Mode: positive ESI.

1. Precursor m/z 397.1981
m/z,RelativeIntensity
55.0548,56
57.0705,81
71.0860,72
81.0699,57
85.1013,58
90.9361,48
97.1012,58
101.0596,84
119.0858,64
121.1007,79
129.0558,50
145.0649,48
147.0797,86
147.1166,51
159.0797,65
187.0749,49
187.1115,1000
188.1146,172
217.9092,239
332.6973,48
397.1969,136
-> Best ion formula, uncertain: C22H30NaO5+. Retention time: 7 s.
Annotated peaks: 55.0548: C4H7+; 57.0705: C4H9+; 71.0860: C5H11+; 81.0699: C6H9+; 85.1013: C6H13+; 97.1012: C7H13+; 101.0596: C5H9O2+; 119.0858: C9H11+; 145.0649: C10H9O+; 147.0797: C10H11O+; 159.0797: C11H11O+; 187.0749: C12H11O2+; 187.1115: C13H15O+; 397.1969: C22H30NaO5+ (precursor)

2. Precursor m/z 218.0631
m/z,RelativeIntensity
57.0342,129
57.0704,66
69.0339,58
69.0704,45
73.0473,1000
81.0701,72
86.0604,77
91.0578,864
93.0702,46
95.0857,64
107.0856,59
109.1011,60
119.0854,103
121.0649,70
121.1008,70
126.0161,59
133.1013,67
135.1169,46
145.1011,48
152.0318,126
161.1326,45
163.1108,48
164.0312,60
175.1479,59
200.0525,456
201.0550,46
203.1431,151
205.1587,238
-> Ion formula C6H13NNaO6+; adduct and structure open. Another ion of the same compound would help confirm this. Some main peaks are unassigned, so the spectrum may be mixed. Retention time: 9 s.

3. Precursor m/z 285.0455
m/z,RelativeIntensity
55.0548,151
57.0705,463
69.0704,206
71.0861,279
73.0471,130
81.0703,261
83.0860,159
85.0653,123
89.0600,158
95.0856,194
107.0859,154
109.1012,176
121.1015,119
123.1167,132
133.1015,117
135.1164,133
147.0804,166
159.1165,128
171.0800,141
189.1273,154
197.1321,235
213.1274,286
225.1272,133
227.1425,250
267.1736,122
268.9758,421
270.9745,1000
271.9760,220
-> Low-mass fragments fit 83.0860 C6H11+, 81.0703 C6H9+. No confident formula. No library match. Retention time: 10 s.

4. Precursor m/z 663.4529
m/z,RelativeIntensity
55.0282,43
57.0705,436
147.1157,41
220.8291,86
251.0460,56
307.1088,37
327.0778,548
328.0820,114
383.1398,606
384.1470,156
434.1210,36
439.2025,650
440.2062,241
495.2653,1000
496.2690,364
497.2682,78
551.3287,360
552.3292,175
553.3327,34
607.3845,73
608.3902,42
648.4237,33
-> Likely Tris(2,4-di-tert-butylphenyl)phosphate, CC(C)(C)c1ccc(OP(=O)(Oc2ccc(C(C)(C)C)cc2C(C)(C)C)Oc2ccc(C(C)(C)C)cc2C(C)(C)C)c(C(C)(C)C)c1 or a close isomer (C42H63O4P, [M+H]+). Retention time: 10 s.
Possible structures for C42H63O4P [M+H]+ (probability): 0.42 Tris(2,4-di-tert-butylphenyl)phosphate, CC(C)(C)c1ccc(OP(=O)(Oc2ccc(C(C)(C)C)cc2C(C)(C)C)Oc2ccc(C(C)(C)C)cc2C(C)(C)C)c(C(C)(C)C)c1; 0.58 not listed
Annotated peaks: 57.0705: C4H9+; 327.0778: C18H16O4P+; 439.2025: C26H32O4P+; 495.2653: C30H40O4P+; 551.3287: C34H48O4P+

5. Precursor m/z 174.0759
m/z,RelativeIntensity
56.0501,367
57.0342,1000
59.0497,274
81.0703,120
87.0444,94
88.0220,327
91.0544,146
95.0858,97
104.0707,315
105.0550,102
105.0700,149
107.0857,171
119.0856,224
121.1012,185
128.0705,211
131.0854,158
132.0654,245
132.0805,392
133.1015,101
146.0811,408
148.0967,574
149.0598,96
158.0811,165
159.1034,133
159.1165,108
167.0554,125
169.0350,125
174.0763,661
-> Ion formula C7H12NO4+; adduct and structure open. Retention time: 11 s.

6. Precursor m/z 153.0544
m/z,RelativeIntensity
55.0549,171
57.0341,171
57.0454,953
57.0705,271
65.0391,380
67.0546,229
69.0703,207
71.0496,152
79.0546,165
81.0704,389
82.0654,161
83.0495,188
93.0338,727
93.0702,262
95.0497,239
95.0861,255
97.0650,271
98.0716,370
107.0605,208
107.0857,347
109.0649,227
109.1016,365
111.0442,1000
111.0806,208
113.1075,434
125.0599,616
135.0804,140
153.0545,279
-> Likely formula C8H8O3 ([M+H]+, ion C8H9O3+). Retention time: 22 s.
Annotated peaks: 55.0549: C4H7+ (C4H2O3 lost); 57.0341: C3H5O+ (C5H4O2 lost); 65.0391: C5H5+ (C3H4O3 lost); 67.0546: C5H7+ (C3H2O3 lost); 69.0703: C5H9+ (C3O3 lost); 71.0496: C4H7O+ (C4H2O2 lost); 79.0546: C6H7+ (C2H2O3 lost); 81.0704: C6H9+ (C2O3 lost); 83.0495: C5H7O+ (C3H2O2 lost); 93.0338: C6H5O+ (C2H4O2 lost); 95.0497: C6H7O+ (C2H2O2 lost); 97.0650: C6H9O+ (C2O2 lost); 109.0649: C7H9O+ (CO2 lost); 111.0442: C6H7O2+ (C2H2O lost); 125.0599: C7H9O2+ (CO lost); 153.0545: C8H9O3+ (precursor)

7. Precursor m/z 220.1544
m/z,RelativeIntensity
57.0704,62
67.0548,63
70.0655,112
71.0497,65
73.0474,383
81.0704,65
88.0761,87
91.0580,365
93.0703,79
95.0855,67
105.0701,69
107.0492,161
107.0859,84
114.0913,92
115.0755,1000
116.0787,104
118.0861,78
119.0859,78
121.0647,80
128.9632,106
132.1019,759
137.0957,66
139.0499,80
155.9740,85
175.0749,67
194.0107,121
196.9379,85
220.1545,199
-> Best ion formula, uncertain: C10H22NO4+. Retention time: 32 s.
Annotated peaks: 57.0704: C4H9+; 67.0548: C5H7+; 70.0655: C4H8N+; 71.0497: C4H7O+; 81.0704: C6H9+; 88.0761: C4H10NO+; 93.0703: C7H9+; 95.0855: C7H11+; 105.0701: C8H9+; 107.0492: C7H7O+; 107.0859: C8H11+; 114.0913: C6H12NO+; 115.0755: C6H11O2+; 118.0861: C5H12NO2+; 119.0859: C9H11+; 121.0647: C8H9O+ (C2H13NO3 lost); 132.1019: C6H14NO2+ (C4H8O2 lost); 137.0957: C9H13O+ (CH9NO3 lost); 220.1545: C10H22NO4+ (precursor)

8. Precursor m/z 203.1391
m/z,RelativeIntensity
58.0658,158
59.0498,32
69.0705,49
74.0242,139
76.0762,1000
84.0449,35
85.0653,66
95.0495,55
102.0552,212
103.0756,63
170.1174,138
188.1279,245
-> Best ion formula, uncertain: C9H19N2O3+. Retention time: 33 s.
Annotated peaks: 58.0658: C3H8N+; 69.0705: C5H9+; 74.0242: C2H4NO2+; 76.0762: C3H10NO+; 85.0653: C5H9O+; 95.0495: C6H7O+; 102.0552: C4H8NO2+; 103.0756: C5H11O2+

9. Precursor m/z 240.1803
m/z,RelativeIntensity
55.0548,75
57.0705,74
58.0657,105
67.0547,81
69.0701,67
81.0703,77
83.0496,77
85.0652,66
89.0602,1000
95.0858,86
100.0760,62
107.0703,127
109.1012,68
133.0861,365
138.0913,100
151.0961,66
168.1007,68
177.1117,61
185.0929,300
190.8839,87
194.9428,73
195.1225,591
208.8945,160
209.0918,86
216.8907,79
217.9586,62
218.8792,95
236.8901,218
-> Best ion formula, uncertain: C10H26NO5+. The call may need more than this one scan. Retention time: 34 s.
Possible structures for C10H22O5 [M+NH4]+ (probability): 0.36 3,6,9,12-Tetraoxatetradecan-1-ol, CCOCCOCCOCCOCCO; 0.64 not listed
Annotated peaks: 55.0548: C4H7+; 57.0705: C4H9+; 67.0547: C5H7+; 69.0701: C5H9+; 81.0703: C6H9+; 83.0496: C5H7O+; 85.0652: C5H9O+; 89.0602: C4H9O2+; 95.0858: C7H11+; 107.0703: C4H11O3+; 109.1012: C8H13+; 151.0961: C6H15O4+ (C4H11NO lost); 177.1117: C8H17O4+ (C2H9NO lost); 195.1225: C8H19O5+ (C2H7N lost)

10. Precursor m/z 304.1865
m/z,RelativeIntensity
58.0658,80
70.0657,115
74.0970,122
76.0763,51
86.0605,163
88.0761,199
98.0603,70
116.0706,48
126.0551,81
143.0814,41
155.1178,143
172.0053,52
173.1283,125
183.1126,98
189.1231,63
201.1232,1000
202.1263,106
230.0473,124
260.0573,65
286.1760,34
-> Best ion formula, uncertain: C13H26N3O5+. Retention time: 34 s.
Annotated peaks: 58.0658: C3H8N+; 70.0657: C4H8N+; 74.0970: C4H12N+; 76.0763: C3H10NO+; 86.0605: C4H8NO+; 88.0761: C4H10NO+; 98.0603: C5H8NO+; 116.0706: C5H10NO2+; 126.0551: C6H8NO2+; 143.0814: C6H11N2O2+; 155.1178: C8H15N2O+; 173.1283: C8H17N2O2+; 183.1126: C9H15N2O2+; 189.1231: C8H17N2O3+; 201.1232: C9H17N2O3+

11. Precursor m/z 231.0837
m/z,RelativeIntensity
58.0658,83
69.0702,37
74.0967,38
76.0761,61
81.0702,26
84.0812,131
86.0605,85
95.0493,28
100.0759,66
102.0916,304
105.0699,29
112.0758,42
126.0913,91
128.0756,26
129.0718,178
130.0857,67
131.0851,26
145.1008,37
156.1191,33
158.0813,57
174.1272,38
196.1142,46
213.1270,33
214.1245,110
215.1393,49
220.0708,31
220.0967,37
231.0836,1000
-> Low-mass fragments fit 158.0813 C7H12NO3+, 126.0913 C7H12NO+, 112.0758 C6H10NO+, 105.0699 C8H9+, 100.0759 C5H10NO+, 95.0493 C6H7O+, 84.0812 C5H10N+, 81.0702 C6H9+, 76.0761 C3H10NO+, 69.0702 C5H9+. No confident formula. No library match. Retention time: 34 s.

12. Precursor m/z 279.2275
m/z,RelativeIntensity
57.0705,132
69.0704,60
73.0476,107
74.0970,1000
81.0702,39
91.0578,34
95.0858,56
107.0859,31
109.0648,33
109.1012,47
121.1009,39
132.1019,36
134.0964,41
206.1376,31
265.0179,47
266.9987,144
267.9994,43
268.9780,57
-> Low-mass fragments fit 69.0704 C5H9+. No confident formula. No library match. Retention time: 34 s.

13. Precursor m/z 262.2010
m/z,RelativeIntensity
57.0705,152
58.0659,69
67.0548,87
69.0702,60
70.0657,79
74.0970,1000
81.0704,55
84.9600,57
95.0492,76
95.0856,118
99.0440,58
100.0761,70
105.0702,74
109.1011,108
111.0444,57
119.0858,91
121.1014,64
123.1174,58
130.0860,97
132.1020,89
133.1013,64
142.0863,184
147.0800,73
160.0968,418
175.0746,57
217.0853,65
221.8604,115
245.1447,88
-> Best ion formula, uncertain: C13H28NO4+. Retention time: 35 s.
Annotated peaks: 57.0705: C4H9+; 58.0659: C3H8N+; 67.0548: C5H7+; 69.0702: C5H9+; 70.0657: C4H8N+; 74.0970: C4H12N+; 81.0704: C6H9+; 95.0492: C6H7O+; 95.0856: C7H11+; 99.0440: C5H7O2+; 100.0761: C5H10NO+; 105.0702: C8H9+; 109.1011: C8H13+; 111.0444: C6H7O2+; 119.0858: C9H11+; 130.0860: C6H12NO2+; 132.1020: C6H14NO2+; 142.0863: C7H12NO2+; 160.0968: C7H14NO3+

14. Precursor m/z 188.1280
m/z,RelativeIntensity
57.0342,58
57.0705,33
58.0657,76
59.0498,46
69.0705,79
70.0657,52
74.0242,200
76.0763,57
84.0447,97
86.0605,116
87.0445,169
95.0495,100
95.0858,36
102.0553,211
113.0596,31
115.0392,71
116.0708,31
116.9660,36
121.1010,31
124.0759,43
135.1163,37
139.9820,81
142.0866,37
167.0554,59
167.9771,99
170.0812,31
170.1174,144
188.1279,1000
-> Ion formula C9H18NO3+; adduct and structure open. Retention time: 35 s.
Possible structures for C9H19NO4 [M+H-H2O]+ (probability): 0.30 Dexpanthenol, CC(C)(CO)C(O)C(=O)NCCCO; 0.70 not listed
Annotated peaks: 57.0342: C3H5O+; 57.0705: C4H9+; 58.0657: C3H8N+; 59.0498: C3H7O+; 69.0705: C5H9+; 70.0657: C4H8N+; 74.0242: C2H4NO2+; 76.0763: C3H10NO+; 84.0447: C4H6NO+; 86.0605: C4H8NO+; 87.0445: C4H7O2+; 95.0495: C6H7O+ (C3H11NO2 lost); 95.0858: C7H11+ (C2H7NO3 lost); 102.0553: C4H8NO2+ (C5H10O lost); 113.0596: C6H9O2+ (C3H9NO lost); 115.0392: C5H7O3+ (C4H11N lost); 116.0708: C5H10NO2+ (C4H8O lost); 124.0759: C7H10NO+ (C2H8O2 lost); 142.0866: C7H12NO2+ (C2H6O lost); 170.1174: C9H16NO2+ (H2O lost); 188.1279: C9H18NO3+ (precursor)

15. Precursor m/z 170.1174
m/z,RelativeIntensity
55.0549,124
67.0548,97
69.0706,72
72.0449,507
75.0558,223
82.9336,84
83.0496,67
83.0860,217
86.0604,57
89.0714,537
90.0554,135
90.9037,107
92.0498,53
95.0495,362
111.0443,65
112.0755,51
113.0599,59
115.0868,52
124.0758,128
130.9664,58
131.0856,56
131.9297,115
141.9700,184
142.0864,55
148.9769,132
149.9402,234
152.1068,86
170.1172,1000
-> Best ion formula, uncertain: C9H16NO2+. May be an in-source fragment. Retention time: 35 s.
Annotated peaks: 55.0549: C4H7+; 67.0548: C5H7+; 69.0706: C5H9+; 72.0449: C3H6NO+ (C6H10O lost); 83.0496: C5H7O+ (C4H9NO lost); 83.0860: C6H11+ (C3H5NO2 lost); 86.0604: C4H8NO+ (C5H8O lost); 90.0554: C3H8NO2+ (C6H8 lost); 92.0498: C6H6N+ (C3H10O2 lost); 95.0495: C6H7O+ (C3H9NO lost); 111.0443: C6H7O2+ (C3H9N lost); 112.0755: C6H10NO+ (C3H6O lost); 113.0599: C6H9O2+ (C3H7N lost); 124.0758: C7H10NO+ (C2H6O lost); 142.0864: C7H12NO2+ (C2H4 lost); 152.1068: C9H14NO+ (H2O lost); 170.1172: C9H16NO2+ (precursor)

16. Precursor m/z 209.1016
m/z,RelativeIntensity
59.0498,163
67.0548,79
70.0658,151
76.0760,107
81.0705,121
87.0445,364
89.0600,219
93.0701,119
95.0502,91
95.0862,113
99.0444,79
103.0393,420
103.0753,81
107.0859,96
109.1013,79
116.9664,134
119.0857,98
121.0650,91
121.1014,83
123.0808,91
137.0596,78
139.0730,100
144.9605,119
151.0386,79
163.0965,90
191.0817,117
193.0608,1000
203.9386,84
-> Low-mass fragments fit 163.0965 C7H15O4+, 123.0808 C8H11O+, 121.0650 C8H9O+, 119.0857 C9H11+, 107.0859 C8H11+, 103.0753 C5H11O2+, 103.0393 C4H7O3+, 93.0701 C7H9+, 89.0600 C4H9O2+, 87.0445 C4H7O2+, 76.0760 C3H10NO+. No confident formula. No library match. Retention time: 36 s.

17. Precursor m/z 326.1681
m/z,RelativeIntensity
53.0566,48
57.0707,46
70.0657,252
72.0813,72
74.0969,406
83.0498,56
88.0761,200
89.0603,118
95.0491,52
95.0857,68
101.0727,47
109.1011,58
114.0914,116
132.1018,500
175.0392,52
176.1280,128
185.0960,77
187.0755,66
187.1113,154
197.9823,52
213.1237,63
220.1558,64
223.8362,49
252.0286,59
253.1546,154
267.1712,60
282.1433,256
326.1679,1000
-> Best ion formula, uncertain: C13H25N3NaO5+. Another ion of the same compound would help confirm this. Retention time: 37 s.
Annotated peaks: 57.0707: C4H9+; 70.0657: C4H8N+; 72.0813: C4H10N+; 74.0969: C4H12N+; 83.0498: C5H7O+; 88.0761: C4H10NO+; 89.0603: C4H9O2+; 95.0491: C6H7O+; 95.0857: C7H11+; 109.1011: C8H13+; 114.0914: C6H12NO+; 132.1018: C6H14NO2+; 175.0392: C10H7O3+; 176.1280: C8H18NO3+; 187.0755: C12H11O2+; 187.1113: C11H13N3+•; 213.1237: C10H17N2O3+; 253.1546: C13H21N2O3+ (H4NNaO2 lost); 282.1433: C11H21N3NaO4+ (C2H4O lost); 326.1679: C13H25N3NaO5+ (precursor)

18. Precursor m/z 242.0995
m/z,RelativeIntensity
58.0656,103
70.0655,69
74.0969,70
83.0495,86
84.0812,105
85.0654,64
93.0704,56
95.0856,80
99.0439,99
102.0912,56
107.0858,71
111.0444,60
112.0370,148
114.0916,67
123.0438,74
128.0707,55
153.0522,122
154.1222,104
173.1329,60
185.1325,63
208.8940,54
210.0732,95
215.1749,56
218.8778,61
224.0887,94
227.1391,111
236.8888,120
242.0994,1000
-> Likely pantothenic acid, CC(C)(CO)C(O)C(=O)NCCC(=O)O (C9H17NO5, [M+Na]+). Another ion of the same compound would help confirm this. Retention time: 37 s.
Annotated peaks: 58.0656: C3H8N+; 70.0655: C4H8N+; 74.0969: C4H12N+; 83.0495: C5H7O+; 84.0812: C5H10N+; 85.0654: C5H9O+; 93.0704: C7H9+; 95.0856: C7H11+; 99.0439: C5H7O2+; 102.0912: C5H12NO+; 107.0858: C8H11+; 111.0444: C6H7O2+; 112.0370: C3H7NNaO2+; 114.0916: C6H12NO+; 123.0438: C7H7O2+; 128.0707: C6H10NO2+; 153.0522: C6H10NaO3+ (C3H7NO2 lost); 210.0732: C8H13NNaO4+ (CH4O lost); 224.0887: C9H15NNaO4+ (H2O lost); 242.0994: C9H17NNaO5+ (precursor)

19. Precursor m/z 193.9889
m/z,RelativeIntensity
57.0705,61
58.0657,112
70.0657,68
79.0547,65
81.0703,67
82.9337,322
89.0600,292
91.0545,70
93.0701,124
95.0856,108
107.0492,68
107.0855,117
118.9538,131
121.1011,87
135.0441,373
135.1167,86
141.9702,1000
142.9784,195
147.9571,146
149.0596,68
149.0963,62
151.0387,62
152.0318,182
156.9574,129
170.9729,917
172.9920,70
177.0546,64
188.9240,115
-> No confident formula. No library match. Retention time: 38 s.

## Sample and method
Source given for the study: environmental samples
MS platform: Q Exactive HF
Preparation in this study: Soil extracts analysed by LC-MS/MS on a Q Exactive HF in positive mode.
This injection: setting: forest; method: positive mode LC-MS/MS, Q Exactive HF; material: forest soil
Title: Tuebingen Forest Soil Meta-Metabolome
MassIVE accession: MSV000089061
